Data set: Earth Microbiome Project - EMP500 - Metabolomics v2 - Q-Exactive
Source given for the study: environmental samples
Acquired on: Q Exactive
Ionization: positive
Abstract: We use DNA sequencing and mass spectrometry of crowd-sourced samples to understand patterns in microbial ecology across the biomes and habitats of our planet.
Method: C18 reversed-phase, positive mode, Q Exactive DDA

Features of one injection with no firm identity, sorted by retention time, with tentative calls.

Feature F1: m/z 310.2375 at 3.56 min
68.050 : 5 "C4H6N+"; 84.081 : 2
109.052 : 8 "C6H7NO+•"; 121.028 : 2
124.112 : 56 "C8H14N+ loss of C10H18O3"; 137.047 : 2
138.128 : 3 "C9H16N+ loss of C9H16O3"; 161.047 : 25
164.034 : 20; 165.042 : 3
188.035 : 2; 292.193 : 3
292.227 : 15 "C18H30NO2+ loss of H2O"; 310.238 : 100 "C18H32NO3+ precursor"
Tentative composition C18H32NO3+. This ion alone may not settle the call. (p = 0.89)

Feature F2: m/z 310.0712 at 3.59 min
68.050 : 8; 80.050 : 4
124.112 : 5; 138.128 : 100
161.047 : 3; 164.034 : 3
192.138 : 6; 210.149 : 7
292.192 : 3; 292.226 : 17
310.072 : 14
By mass alone: 68.050 C4H6N+. No confident formula. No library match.

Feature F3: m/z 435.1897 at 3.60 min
84.081 : 5 "C5H10N+"; 145.028 : 6 "C9H5O2+"
147.055 : 5 "C8H7N2O+"; 149.060 : 8 "C9H9O2+"
167.071 : 5 "C9H11O3+"; 177.055 : 33 "C10H9O3+"
181.049 : 7 "C9H9O4+"; 181.086 : 5 "C10H13O3+"
183.092 : 7 "C12H11N2+"; 209.081 : 8 "C11H13O4+"
243.113 : 27 "C14H15N2O2+ loss of C9H13NaO3"; 259.106 : 6 "C12H16N2NaO3+ loss of C11H12O2"
271.108 : 45 "C15H15N2O3+ loss of C8H13NaO2"; 435.190 : 100 "C23H28N2NaO5+ precursor"
Tentative composition C23H28N2NaO5+. This ion alone may not settle the call. (p = 0.63)

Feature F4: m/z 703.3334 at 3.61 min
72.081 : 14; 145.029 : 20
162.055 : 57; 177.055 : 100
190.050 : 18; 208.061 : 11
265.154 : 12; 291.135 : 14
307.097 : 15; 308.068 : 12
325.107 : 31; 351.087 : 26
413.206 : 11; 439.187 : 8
By mass alone: 72.081 C4H10N+. No confident formula. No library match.

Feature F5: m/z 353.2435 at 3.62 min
117.033 : 1; 144.081 : 2 "C10H10N+"
145.028 : 7 "C9H5O2+"; 147.044 : 1
160.076 : 1; 162.055 : 2 "C9H8NO2+ loss of C10H25NO2"
163.058 : 2; 177.055 : 21 "C10H9O3+ loss of C9H24N2O"
178.058 : 1; 273.232 : 1
289.227 : 1 "C18H29N2O+ loss of CH2O2 + H2O"; 317.222 : 5 "C19H29N2O2+ loss of 2 H2O"
335.233 : 27 "C19H31N2O3+ loss of H2O"; 353.244 : 100 "C19H33N2O4+ precursor"
Tentative composition C19H33N2O4+. (p = 0.84)

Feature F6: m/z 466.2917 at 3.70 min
95.060 : 14 "C5H7N2+"; 110.071 : 28 "C5H8N3+"
112.087 : 6 "C5H10N3+"; 138.055 : 7 "C7H8NO2+"
147.044 : 6 "C9H7O2+"; 156.077 : 18 "C6H10N3O2+"
177.054 : 10 "C10H9O3+"; 293.210 : 4 "C16H27N3O2+•"
294.180 : 7 "C15H24N3O3+ loss of C9H16O3"; 320.196 : 7 "C17H26N3O3+ loss of C7H14O3"
386.282 : 5; 404.290 : 4 "C23H38N3O3+ loss of CH2O3"
420.284 : 7 "C23H38N3O4+ loss of CH2O2"; 466.290 : 100 "C24H40N3O6+ precursor"
Tentative composition C24H40N3O6+. This ion alone may not settle the call. (p = 0.66)

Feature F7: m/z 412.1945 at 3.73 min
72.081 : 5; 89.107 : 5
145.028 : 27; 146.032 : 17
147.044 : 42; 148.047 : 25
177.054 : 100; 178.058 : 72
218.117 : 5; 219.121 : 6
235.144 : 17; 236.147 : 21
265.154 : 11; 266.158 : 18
Tentative composition C23H27N2O5+. What was isolated is the M+1 isotope of that ion. (p = 0.62)

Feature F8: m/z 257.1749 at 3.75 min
79.054 : 15 "C6H7+ loss of C8H18O4"; 95.049 : 20 "C6H7O+ loss of C8H18O3"
95.086 : 16 "C7H11+ loss of C7H14O4"; 97.065 : 33 "C6H9O+ loss of C8H16O3"
107.049 : 26 "C7H7O+ loss of C7H18O3"; 113.060 : 21 "C6H9O2+ loss of C8H16O2"
123.044 : 100 "C7H7O2+ loss of C7H18O2"; 125.060 : 20 "C7H9O2+ loss of C7H16O2"
135.044 : 16 "C8H7O2+ loss of C6H18O2"; 161.132 : 21 "C12H17+ loss of C2H8O4"
163.039 : 57; 193.158 : 100 "C13H21O+ loss of CH2O2 + H2O"
221.153 : 59 "C14H21O2+ loss of 2 H2O"; 239.162 : 22
Ion C14H25O4+, likely [M+H]+ of C14H24O4; structure open. (p = 0.89)

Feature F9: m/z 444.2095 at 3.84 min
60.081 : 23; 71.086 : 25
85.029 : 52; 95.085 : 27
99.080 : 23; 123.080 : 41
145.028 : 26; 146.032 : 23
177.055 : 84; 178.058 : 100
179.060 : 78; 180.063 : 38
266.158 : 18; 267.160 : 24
By mass alone: 123.080 C8H11O+, 99.080 C6H11O+, 95.085 C7H11+, 85.029 C4H5O2+, 71.086 C5H11+, 60.081 C3H10N+. Commonly read as 85.029 (the acylcarnitine marker), though other structures fit. No confident formula. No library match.

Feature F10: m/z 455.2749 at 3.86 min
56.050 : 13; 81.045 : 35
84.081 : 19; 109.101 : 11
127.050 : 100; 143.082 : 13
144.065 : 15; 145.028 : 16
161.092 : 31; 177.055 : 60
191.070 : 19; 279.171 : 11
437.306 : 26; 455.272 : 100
Formula candidates: C23H39N2O7+ (score 0.86, explains 77%). Top candidate: [M+H]+ of C23H38N2O7. Under C23H39N2O7+: assigned ions: 191.070 C11H11O3+, 177.055 C10H9O3+, 161.092 C6H13N2O3+, 145.028 C9H5O2+, 144.065 C6H10NO3+, 143.082 C6H11N2O2+, 127.050 C5H7N2O2+, 109.101 C8H13+, 84.081 C5H10N+, 81.045 C4H5N2+, 56.050 C3H6N+. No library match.

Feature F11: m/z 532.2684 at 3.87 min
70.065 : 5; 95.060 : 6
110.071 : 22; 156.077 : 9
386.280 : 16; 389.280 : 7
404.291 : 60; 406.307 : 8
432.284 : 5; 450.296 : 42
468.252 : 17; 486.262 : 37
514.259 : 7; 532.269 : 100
Precursor loses CH2O2 to 486.262, CH2O2 + H2O to 468.252. Formula candidates: C24H42N3O8S+ (score 0.78, explains 90%). Top candidate: [M+H]+ of C24H41N3O8S. Under C24H42N3O8S+: fragment formulas: 514.259 C24H40N3O7S+, 486.262 C23H40N3O6S+, 468.252 C23H38N3O5S+, 450.296 C24H40N3O5+, 432.284 C24H38N3O4+, 406.307 C23H40N3O3+, 404.291 C23H38N3O3+, 389.280 C23H37N2O3+, 386.280 C23H36N3O2+, 156.077 C6H10N3O2+, 110.071 C5H8N3+, 95.060 C5H7N2+, 70.065 C4H8N+. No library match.

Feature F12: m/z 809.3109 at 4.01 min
72.081 : 3; 119.049 : 3
145.028 : 20 "C9H5O2+"; 147.044 : 4 "C9H7O2+"
175.039 : 16 "C10H7O3+"; 177.054 : 100 "C10H9O3+"
207.065 : 58 "C11H11O4+"; 248.127 : 4 "C14H18NO3+"
265.154 : 32 "C14H21N2O3+"; 291.133 : 3
441.200 : 8
Tentative composition C41H49N2O15+. (p = 0.85)

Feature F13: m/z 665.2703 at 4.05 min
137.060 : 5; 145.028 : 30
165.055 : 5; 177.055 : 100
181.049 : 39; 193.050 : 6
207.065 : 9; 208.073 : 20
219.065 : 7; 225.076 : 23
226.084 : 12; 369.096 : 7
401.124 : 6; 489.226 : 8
By mass alone: 137.060 C8H9O2+. Formula candidates: C35H41N2O11+ (score 0.23, explains 100%). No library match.

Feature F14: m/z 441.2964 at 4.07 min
72.081 : 2; 84.044 : 2
129.066 : 3; 130.050 : 4
145.028 : 24 "C9H5O2+"; 147.076 : 2
177.054 : 100 "C10H9O3+"; 248.128 : 4
265.154 : 24 "C14H21N2O3+ loss of C9H20O3"
Tentative composition C23H41N2O6+. This ion alone may not settle the call. (p = 0.86)

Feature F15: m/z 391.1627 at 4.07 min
84.081 : 2 "C5H10N+"; 143.070 : 2
149.023 : 2; 171.065 : 12 "C8H11O4+"
183.065 : 3 "C9H11O4+"; 191.070 : 2 "C11H11O3+"
192.078 : 4 "C12H11NNa+ loss of C9H13NO4"; 199.060 : 9 "C10H10NNaO2+•"
227.115 : 56 "C12H16N2NaO+ loss of C9H8O3"; 228.099 : 10 "C12H15NNaO2+ loss of C9H9NO2"
241.131 : 13 "C13H18N2NaO+ loss of C8H6O3"; 242.115 : 2
273.121 : 4 "C13H18N2NaO3+ loss of C8H6O"; 391.163 : 100 "C21H24N2NaO4+ precursor"
Tentative composition C21H24N2NaO4+. (p = 0.53)

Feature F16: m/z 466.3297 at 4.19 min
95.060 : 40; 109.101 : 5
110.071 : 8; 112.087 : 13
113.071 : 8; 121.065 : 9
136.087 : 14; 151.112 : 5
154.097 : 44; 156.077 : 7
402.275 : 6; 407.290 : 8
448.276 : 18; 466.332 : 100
By mass alone: 156.077 C6H10N3O2+, 154.097 C7H12N3O+, 151.112 C10H15O+, 136.087 C7H10N3+, 121.065 C8H9O+, 113.071 C5H9N2O+, 112.087 C5H10N3+, 110.071 C5H8N3+, 109.101 C8H13+, 95.060 C5H7N2+. Commonly read as 110.071 (histidine immonium), though other structures fit. No confident formula. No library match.

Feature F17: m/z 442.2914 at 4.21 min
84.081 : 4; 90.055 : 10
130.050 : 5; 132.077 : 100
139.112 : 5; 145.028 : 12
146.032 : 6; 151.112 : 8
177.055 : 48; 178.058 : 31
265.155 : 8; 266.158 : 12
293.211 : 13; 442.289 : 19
By mass alone: 151.112 C10H15O+, 139.112 C9H15O+, 130.050 C5H8NO3+, 90.055 C3H8NO2+. No confident formula. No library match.

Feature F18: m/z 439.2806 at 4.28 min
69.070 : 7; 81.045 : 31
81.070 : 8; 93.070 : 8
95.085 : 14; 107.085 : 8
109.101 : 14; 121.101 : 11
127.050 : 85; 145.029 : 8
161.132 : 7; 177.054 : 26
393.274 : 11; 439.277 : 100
Precursor loses CH2O2 to 393.274. Formula candidates: C23H39N2O6+ (score 0.87, explains 93%). Top candidate: [M+H]+ of C23H38N2O6. Under C23H39N2O6+: assigned ions: 393.274 C22H37N2O4+, 177.054 C10H9O3+, 161.132 C12H17+, 145.029 C9H5O2+, 127.050 C5H7N2O2+, 109.101 C8H13+, 107.085 C8H11+, 95.085 C7H11+, 93.070 C7H9+, 81.070 C6H9+, 81.045 C4H5N2+, 69.070 C5H9+. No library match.

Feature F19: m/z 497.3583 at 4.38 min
126.022 : 22; 191.154 : 2 "C12H19N2+"
237.159 : 5 "C13H21N2O2+"; 307.239 : 2
319.237 : 1 "C19H31N2O2+ loss of C8H18O4"; 331.082 : 3
347.232 : 1; 361.248 : 3
365.244 : 4 "C20H33N2O4+ loss of C7H16O2"; 379.259 : 9 "C21H35N2O4+ loss of C6H14O2"
443.325 : 2 "C27H43N2O3+ loss of 3 H2O"; 461.338 : 12 "C27H45N2O4+ loss of 2 H2O"
479.348 : 27 "C27H47N2O5+ loss of H2O"; 497.358 : 100 "C27H49N2O6+ precursor"
Tentative composition C27H49N2O6+. This scan alone may not settle the call. (p = 0.75)

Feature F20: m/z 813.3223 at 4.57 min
70.065 : 7 "C4H8N+"; 72.081 : 5 "C4H10N+"
119.049 : 6 "C8H7O+"; 145.028 : 26 "C9H5O2+"
147.044 : 100 "C9H7O2+"; 175.039 : 12 "C10H7O3+"
177.055 : 86 "C10H9O3+"; 192.078 : 5
213.054 : 17 "C13H9O3+"; 247.121 : 6
265.155 : 5 "C14H21N2O3+"; 291.065 : 4 "C18H11O4+"
335.091 : 24 "C20H15O5+"; 367.117 : 18 "C21H19O6+"
Tentative composition C44H49N2O13+. This ion alone may not settle the call. (p = 0.63)

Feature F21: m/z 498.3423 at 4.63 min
95.086 : 31 "C7H11+"; 97.101 : 15 "C7H13+"
140.107 : 28 "C8H14NO+"; 153.127 : 38 "C10H17O+"
154.122 : 11 "C9H16NO+"; 158.118 : 65 "C8H16NO2+"
208.133 : 39 "C12H18NO2+"; 226.144 : 19 "C12H20NO3+"
252.196 : 26 "C15H26NO2+"; 268.227 : 49 "C16H30NO2+"
270.206 : 37 "C15H28NO3+"; 292.227 : 55 "C18H30NO2+"
310.237 : 100 "C18H32NO3+ loss of C9H16O4"; 498.343 : 77 "C27H48NO7+ precursor"
Tentative composition C27H48NO7+. (p = 0.58)

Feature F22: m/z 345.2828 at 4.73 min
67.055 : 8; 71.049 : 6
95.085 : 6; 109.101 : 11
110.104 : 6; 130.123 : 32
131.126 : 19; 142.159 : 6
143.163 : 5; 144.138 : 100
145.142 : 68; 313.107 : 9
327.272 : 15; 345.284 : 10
Precursor loses H2O to 327.272. By mass alone: 144.138 C8H18NO+, 142.159 C9H20N+, 130.123 C7H16NO+, 109.101 C8H13+, 95.085 C7H11+, 71.049 C4H7O+, 67.055 C5H7+. No confident formula. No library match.

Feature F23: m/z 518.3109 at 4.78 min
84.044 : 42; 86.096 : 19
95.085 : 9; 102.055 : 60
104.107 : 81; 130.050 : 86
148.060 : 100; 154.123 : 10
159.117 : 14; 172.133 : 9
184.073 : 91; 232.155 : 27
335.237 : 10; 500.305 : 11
Formula candidates: C29H44NO7+ (score 0.81, explains 88%). Under C29H44NO7+: assigned ions: 335.237 C24H31O+, 232.155 C11H22NO4+, 172.133 C9H18NO2+, 159.117 C12H15+, 154.123 C9H16NO+, 95.085 C7H11+. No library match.

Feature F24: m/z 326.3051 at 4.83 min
57.070 : 31 "C4H9+"; 67.055 : 20 "C5H7+"
81.070 : 20 "C6H9+"; 83.086 : 15 "C6H11+"
93.070 : 19 "C7H9+"; 95.086 : 28 "C7H11+"
109.101 : 20 "C8H13+"; 155.107 : 15 "C9H15O2+ loss of C11H25N"
168.138 : 21 "C10H18NO+ loss of C10H22O"; 200.165 : 41 "C11H22NO2+ loss of C9H18"
222.185 : 15; 308.222 : 53
308.294 : 59 "C20H38NO+ loss of H2O"; 326.305 : 100 "C20H40NO2+ precursor"
Ion C20H40NO2+, likely [M+H]+ of C20H39NO2; structure open. (p = 0.82)

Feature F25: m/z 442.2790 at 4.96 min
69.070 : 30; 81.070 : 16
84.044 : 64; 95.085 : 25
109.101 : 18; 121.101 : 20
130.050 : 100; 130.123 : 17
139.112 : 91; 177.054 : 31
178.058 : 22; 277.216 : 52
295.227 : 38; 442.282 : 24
By mass alone: 139.112 C9H15O+, 130.123 C7H16NO+, 130.050 C5H8NO3+, 109.101 C8H13+, 95.085 C7H11+, 84.044 C4H6NO+, 81.070 C6H9+, 69.070 C5H9+. Commonly read as 84.044 (glutamate or glutamine fragment), though other structures fit. No confident formula. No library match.

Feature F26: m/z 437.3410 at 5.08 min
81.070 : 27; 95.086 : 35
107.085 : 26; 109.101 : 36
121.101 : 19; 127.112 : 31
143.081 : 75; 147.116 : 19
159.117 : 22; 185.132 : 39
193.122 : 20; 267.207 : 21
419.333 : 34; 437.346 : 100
By mass alone: 159.117 C12H15+, 147.116 C11H15+, 143.081 C6H11N2O2+, 127.112 C8H15O+, 109.101 C8H13+, 107.085 C8H11+, 95.086 C7H11+, 81.070 C6H9+. No confident formula. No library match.

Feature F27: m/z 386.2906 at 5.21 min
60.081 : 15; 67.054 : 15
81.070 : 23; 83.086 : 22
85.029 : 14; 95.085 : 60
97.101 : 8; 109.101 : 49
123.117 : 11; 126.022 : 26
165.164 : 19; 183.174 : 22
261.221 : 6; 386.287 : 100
By mass alone: 165.164 C12H21+, 123.117 C9H15+, 109.101 C8H13+, 97.101 C7H13+, 95.085 C7H11+, 85.029 C4H5O2+, 83.086 C6H11+, 81.070 C6H9+, 67.054 C5H7+, 60.081 C3H10N+. Commonly read as 85.029 (the acylcarnitine marker), though other structures fit. No confident formula. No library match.

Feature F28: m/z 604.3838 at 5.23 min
81.070 : 14 "C6H9+"; 95.085 : 23 "C7H11+"
99.080 : 42 "C6H11O+"; 107.085 : 21 "C8H11+"
109.101 : 17 "C8H13+"; 120.081 : 100 "C8H10N+"
121.101 : 36; 123.117 : 25 "C9H15+"
135.117 : 13; 139.112 : 23 "C9H15O+"
147.117 : 15 "C11H15+"; 163.148 : 16 "C12H19+"
166.086 : 80 "C9H12NO2+"; 290.138 : 19 "C16H20NO4+"
Tentative composition C34H54NO8+. (p = 0.56)

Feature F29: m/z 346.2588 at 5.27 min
55.055 : 16 "C4H7+"; 60.045 : 100 "C2H6NO+"
67.055 : 30 "C5H7+"; 79.054 : 17 "C6H7+"
81.070 : 25 "C6H9+"; 83.086 : 17 "C6H11+"
93.070 : 18 "C7H9+"; 95.085 : 38 "C7H11+"
107.085 : 19 "C8H11+"; 109.101 : 31 "C8H13+"
121.101 : 18; 139.112 : 34 "C9H15O+"
173.117 : 20 "C9H17O3+ loss of C9H19NO2"; 314.110 : 35
Tentative composition C18H36NO5+. (p = 0.57)
